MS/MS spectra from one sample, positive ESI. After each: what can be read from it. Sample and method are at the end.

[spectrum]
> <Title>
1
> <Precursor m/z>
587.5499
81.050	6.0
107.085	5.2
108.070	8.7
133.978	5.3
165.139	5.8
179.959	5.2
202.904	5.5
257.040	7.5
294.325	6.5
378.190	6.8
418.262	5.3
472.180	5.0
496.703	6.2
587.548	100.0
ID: The ion is C36H72N2NaO2+. This ion alone may not settle the call. Retention time: 628 s.

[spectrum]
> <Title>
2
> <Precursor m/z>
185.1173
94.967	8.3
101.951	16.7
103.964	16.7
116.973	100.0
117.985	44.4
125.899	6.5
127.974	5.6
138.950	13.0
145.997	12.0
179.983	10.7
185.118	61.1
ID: Best ion formula, uncertain: C10H17O3+. The call may need more than this one scan. Some main peaks are unassigned, so the spectrum may be mixed. Retention time: 634 s.

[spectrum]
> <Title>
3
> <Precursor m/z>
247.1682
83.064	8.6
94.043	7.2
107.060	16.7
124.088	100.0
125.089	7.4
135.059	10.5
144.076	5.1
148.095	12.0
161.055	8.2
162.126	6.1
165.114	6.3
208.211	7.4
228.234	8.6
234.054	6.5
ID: The ion at 124.088 would be the monomer if this is a proton-bound dimer. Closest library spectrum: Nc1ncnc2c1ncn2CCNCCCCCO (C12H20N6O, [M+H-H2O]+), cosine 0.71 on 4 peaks; too weak to name it. Formula: undetermined. Retention time: 648 s.

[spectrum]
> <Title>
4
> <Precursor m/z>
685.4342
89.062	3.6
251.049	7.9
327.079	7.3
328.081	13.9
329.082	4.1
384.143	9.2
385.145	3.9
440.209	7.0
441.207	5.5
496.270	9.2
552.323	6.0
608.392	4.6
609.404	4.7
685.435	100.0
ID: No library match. Formula: undetermined. Retention time: 649 s.

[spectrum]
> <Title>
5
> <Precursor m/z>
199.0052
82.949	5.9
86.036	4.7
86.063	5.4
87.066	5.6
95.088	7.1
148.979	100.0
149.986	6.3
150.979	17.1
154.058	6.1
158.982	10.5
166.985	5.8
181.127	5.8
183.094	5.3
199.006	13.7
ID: Reads as inorganic or metal-containing ion. This scan alone may not settle the call. Retention time: 649 s.

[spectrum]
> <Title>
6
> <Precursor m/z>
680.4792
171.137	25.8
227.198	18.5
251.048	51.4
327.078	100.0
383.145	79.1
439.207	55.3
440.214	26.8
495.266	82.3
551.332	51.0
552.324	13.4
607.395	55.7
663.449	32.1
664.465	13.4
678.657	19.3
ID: Tentatively Tris(2,4-di-tert-butylphenyl)phosphate, CC(C)(C)c1ccc(OP(=O)(Oc2ccc(C(C)(C)C)cc2C(C)(C)C)Oc2ccc(C(C)(C)C)cc2C(C)(C)C)c(C(C)(C)C)c1 (C42H63O4P, [M+NH4]+). Likely class: Organic phosphoric acids and derivatives. Retention time: 651 s.
Annotated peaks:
383.145 = C22H24O4P+
439.207 = C26H32O4P+
495.266 = C30H40O4P+ (C12H27N lost)
551.332 = C34H48O4P+ (C8H19N lost)
552.324 = C33H47NO4P+ (C9H20 lost)
607.395 = C38H56O4P+ (C4H11N lost)
663.449 = C42H64O4P+ (NH3 lost)
Candidates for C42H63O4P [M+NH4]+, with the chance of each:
Tris(2,4-di-tert-butylphenyl)phosphate, CC(C)(C)c1ccc(OP(=O)(Oc2ccc(C(C)(C)C)cc2C(C)(C)C)Oc2ccc(C(C)(C)C)cc2C(C)(C)C)c(C(C)(C)C)c1 0.52
none of these 0.48

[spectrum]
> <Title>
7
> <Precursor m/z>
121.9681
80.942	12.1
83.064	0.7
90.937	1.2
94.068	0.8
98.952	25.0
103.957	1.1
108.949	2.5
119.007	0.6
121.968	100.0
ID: Reads as inorganic or metal-containing ion. Retention time: 657 s.

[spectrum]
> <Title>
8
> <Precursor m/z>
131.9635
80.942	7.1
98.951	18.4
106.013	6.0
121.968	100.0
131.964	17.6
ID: Reads as inorganic or metal-containing ion. This scan alone may not settle the call. Retention time: 665 s.

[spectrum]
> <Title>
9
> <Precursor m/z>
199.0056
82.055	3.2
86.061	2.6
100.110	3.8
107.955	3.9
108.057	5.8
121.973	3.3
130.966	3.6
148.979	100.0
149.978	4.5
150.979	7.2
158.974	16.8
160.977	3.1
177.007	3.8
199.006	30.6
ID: Reads as inorganic or metal-containing ion. Retention time: 682 s.

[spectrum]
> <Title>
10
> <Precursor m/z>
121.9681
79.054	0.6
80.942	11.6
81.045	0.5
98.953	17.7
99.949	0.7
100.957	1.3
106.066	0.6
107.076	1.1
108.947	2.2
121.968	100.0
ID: Reads as inorganic or metal-containing ion. Retention time: 692 s.

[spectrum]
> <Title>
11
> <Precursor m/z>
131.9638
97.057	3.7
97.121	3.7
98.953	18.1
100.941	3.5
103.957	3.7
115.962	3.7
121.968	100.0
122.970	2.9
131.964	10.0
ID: Reads as inorganic or metal-containing ion. This scan alone may not settle the call. Retention time: 697 s.

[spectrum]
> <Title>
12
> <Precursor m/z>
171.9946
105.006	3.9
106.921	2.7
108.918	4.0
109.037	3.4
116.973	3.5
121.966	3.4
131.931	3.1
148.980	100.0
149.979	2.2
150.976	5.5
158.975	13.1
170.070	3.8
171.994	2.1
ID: Reads as inorganic or metal-containing ion. Retention time: 704 s.

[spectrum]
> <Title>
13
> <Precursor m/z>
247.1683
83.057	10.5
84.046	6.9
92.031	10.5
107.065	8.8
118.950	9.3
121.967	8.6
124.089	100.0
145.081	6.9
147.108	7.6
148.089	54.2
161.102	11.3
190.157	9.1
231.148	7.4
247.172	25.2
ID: Best ion formula, uncertain: C12H19N6+. This scan alone may not settle the call. Retention time: 714 s.
Annotated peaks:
124.089 = C6H10N3+ (C6H9N3 lost)
148.089 = C8H10N3+ (C4H9N3 lost)

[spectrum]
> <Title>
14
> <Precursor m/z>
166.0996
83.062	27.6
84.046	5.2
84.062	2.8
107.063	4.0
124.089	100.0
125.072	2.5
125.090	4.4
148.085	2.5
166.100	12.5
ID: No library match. Formula candidates: C6H17NO2P+ 0.08. Mass differences fit C2H2O to 124.089. Retention time: 717 s.

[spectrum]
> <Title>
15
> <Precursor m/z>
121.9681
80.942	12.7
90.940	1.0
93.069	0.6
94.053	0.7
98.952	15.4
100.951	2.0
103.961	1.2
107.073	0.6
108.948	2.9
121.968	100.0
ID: Reads as inorganic or metal-containing ion. Retention time: 723 s.

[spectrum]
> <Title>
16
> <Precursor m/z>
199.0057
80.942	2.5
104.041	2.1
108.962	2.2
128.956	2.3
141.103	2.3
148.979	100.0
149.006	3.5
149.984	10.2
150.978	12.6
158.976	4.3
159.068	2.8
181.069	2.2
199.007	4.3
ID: Reads as inorganic or metal-containing ion. Retention time: 747 s.

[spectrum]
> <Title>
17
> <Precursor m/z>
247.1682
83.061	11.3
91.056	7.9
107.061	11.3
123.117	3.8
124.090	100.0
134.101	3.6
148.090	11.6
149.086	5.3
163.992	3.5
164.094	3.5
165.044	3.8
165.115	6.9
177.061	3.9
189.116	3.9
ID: Best ion formula, uncertain: C16H23O2+. This scan alone may not settle the call. Retention time: 751 s.

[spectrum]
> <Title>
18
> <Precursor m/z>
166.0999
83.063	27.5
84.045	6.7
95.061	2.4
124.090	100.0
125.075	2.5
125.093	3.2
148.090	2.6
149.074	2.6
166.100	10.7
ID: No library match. Formula: undetermined. Mass differences fit C2H2O to 124.090. Retention time: 752 s.

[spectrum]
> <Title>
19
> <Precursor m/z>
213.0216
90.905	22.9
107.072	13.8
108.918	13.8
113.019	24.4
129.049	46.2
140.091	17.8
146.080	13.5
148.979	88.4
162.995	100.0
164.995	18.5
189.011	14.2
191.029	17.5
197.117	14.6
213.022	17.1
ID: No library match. Formula: undetermined. Retention time: 788 s.

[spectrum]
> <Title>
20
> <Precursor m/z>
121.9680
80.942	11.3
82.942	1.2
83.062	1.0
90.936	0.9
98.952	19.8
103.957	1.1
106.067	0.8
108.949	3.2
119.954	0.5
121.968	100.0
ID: Reads as inorganic or metal-containing ion. Retention time: 790 s.

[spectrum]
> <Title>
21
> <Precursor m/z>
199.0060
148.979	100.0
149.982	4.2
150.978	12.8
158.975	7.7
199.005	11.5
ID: Reads as inorganic or metal-containing ion. Retention time: 793 s.

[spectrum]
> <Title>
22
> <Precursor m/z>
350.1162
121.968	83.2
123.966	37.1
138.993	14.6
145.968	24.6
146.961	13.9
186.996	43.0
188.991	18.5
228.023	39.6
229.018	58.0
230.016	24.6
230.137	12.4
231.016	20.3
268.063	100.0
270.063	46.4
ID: Reads as metal adduct ion. Retention time: 795 s.

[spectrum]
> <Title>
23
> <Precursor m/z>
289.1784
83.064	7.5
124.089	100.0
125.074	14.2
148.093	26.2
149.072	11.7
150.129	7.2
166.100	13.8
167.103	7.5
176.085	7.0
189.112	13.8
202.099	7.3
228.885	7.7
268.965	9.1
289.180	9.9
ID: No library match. Formula candidates: C13H25N2O5+ 0.11. Retention time: 795 s.

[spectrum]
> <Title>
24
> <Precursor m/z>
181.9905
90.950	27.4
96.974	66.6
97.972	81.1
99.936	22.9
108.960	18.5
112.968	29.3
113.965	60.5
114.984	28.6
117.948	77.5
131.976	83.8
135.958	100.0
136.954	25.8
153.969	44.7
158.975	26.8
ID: Reads as inorganic or metal-containing ion. Retention time: 796 s.

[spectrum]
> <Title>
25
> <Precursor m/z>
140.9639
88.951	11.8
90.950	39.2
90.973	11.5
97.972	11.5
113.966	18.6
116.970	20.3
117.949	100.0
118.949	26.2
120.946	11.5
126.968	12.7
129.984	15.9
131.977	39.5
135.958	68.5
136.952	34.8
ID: Reads as inorganic or metal-containing ion. Retention time: 796 s.

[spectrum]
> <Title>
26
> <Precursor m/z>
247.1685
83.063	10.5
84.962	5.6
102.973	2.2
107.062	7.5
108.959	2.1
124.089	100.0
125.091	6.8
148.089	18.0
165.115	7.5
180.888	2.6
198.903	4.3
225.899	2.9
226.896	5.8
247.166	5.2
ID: The ion at 124.089 would be the monomer if this is a proton-bound dimer. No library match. Formula candidates: C16H23O2+ 0.18. Retention time: 797 s.

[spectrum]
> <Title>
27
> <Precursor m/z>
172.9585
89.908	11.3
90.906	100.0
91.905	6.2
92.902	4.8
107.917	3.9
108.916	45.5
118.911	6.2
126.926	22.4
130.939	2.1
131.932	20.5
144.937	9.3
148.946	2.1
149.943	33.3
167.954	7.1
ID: Reads as inorganic or metal-containing ion. Retention time: 798 s.

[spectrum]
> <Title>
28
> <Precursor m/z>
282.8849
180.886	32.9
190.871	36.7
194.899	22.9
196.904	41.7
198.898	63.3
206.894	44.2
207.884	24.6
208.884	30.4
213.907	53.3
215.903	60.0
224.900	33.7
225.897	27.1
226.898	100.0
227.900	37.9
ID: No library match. Formula: undetermined. Mass differences fit C2H2O3 to 208.884. Retention time: 799 s.

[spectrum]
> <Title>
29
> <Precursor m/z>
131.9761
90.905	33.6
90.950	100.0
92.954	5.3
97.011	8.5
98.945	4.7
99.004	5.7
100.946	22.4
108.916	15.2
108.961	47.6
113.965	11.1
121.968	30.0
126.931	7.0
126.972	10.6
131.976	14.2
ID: Reads as inorganic or metal-containing ion. Retention time: 801 s.

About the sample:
The study covers: Mus musculus, Trypanosoma cruzi
Mass spectrometer: maXis
Study: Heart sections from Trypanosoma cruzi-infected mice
